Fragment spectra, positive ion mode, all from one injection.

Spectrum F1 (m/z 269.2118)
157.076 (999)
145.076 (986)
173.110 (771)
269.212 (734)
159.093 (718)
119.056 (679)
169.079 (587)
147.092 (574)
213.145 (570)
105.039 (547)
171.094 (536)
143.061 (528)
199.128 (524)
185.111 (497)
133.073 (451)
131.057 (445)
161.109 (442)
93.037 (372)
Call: Not annotated. Observed at 6.0 min.

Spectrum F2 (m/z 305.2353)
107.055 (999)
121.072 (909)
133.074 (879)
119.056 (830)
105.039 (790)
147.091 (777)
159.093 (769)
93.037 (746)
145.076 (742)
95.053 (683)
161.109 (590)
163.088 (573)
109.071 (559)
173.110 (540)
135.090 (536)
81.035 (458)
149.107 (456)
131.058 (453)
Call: Small ions: 149.107 C9H13N2+. Observed at 6.0 min.

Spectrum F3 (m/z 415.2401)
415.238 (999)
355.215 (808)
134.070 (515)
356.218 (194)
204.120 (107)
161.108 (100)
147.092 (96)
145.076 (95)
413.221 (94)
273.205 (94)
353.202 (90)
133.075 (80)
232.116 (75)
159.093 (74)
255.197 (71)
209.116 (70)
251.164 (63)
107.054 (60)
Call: No annotation. Observed at 5.8 min.

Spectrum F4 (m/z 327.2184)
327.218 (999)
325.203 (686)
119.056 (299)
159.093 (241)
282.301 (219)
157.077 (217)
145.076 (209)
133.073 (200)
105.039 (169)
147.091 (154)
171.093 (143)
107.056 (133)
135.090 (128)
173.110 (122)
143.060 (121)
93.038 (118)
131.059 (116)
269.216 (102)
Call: Small ions: 143.060 C9H7N2+. Observed at 5.8 min.

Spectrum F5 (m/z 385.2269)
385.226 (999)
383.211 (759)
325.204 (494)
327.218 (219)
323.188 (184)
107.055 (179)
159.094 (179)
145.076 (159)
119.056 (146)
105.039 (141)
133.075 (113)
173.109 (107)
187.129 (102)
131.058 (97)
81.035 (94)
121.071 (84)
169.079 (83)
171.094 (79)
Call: Mass differences fit C2H4O2 to 325.204. Observed at 5.9 min.

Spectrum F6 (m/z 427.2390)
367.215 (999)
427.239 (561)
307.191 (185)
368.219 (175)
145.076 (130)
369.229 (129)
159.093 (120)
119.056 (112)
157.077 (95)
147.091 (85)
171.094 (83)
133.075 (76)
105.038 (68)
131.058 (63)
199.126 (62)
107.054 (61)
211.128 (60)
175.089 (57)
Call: Unknown. Observed at 5.8 min.

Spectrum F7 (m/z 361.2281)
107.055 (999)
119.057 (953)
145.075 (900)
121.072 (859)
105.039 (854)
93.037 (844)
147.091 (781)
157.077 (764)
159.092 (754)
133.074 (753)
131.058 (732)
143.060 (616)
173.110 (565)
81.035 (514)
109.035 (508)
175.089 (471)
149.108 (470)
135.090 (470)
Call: Small ions: 149.108 C9H13N2+. Observed at 5.8 min.

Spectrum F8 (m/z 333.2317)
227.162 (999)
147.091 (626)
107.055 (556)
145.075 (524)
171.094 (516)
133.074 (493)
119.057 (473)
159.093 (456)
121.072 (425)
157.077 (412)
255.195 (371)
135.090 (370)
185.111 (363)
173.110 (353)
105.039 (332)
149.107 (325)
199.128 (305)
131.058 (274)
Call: Small ions: 149.107 C9H13N2+. Observed at 6.0 min.

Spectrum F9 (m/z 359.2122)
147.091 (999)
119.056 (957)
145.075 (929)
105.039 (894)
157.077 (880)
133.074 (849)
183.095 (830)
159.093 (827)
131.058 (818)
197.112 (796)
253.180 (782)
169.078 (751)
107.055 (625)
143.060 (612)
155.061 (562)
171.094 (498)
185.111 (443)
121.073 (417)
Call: Small ions: 155.061 C10H7N2+. Observed at 5.7 min.

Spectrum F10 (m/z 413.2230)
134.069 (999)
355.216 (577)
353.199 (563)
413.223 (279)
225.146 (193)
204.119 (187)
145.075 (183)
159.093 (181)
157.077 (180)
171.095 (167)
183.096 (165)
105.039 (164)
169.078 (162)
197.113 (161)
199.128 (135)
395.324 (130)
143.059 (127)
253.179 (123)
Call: Unknown. Observed at 5.8 min.

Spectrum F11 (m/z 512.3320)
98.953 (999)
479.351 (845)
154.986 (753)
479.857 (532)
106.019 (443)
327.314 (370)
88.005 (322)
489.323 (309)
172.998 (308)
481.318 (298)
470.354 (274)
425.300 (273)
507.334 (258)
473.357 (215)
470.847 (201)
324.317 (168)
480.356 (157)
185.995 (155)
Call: Not annotated. Observed at 6.1 min.

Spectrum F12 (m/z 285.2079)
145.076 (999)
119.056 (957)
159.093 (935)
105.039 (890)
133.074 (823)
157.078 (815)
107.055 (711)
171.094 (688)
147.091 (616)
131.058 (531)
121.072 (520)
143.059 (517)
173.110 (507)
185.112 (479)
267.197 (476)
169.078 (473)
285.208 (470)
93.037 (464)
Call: Mass differences fit H2O to 267.197. Observed at 6.1 min.

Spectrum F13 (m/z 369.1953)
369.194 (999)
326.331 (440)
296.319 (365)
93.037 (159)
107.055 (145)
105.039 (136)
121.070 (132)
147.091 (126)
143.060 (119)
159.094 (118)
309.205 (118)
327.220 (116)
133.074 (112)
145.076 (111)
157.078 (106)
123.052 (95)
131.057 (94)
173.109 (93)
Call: Not annotated. Observed at 6.0 min.

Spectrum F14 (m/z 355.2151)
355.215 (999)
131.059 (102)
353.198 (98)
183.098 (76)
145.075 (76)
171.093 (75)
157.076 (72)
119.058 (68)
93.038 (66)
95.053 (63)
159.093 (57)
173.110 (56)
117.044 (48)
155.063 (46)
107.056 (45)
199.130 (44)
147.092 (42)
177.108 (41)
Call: No confident match or formula. Observed at 6.1 min.

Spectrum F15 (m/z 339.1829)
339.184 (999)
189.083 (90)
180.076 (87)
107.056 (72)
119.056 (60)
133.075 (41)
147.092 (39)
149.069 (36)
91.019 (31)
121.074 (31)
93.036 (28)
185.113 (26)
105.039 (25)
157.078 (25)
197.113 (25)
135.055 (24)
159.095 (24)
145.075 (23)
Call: Unknown. Observed at 5.7 min.

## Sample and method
Organism or sample type: Sarcophyton glaucum
Mass spectrometer: maXis
Preparation in this study: Dried coral extracted with dichloromethane-methanol (1:1); reverse-phase C18 LC, ESI positive mode on a Bruker maXis QTOF.
This injection: setting: marine, 5-30 m depth; material: soft coral, dried; extract: dichloromethane-methanol (1:1); method: C18 reverse phase, ESI positive, maXis
Dataset: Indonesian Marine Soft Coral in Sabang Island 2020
Keywords: Diterpenoid, Cembrane, Sabang Island
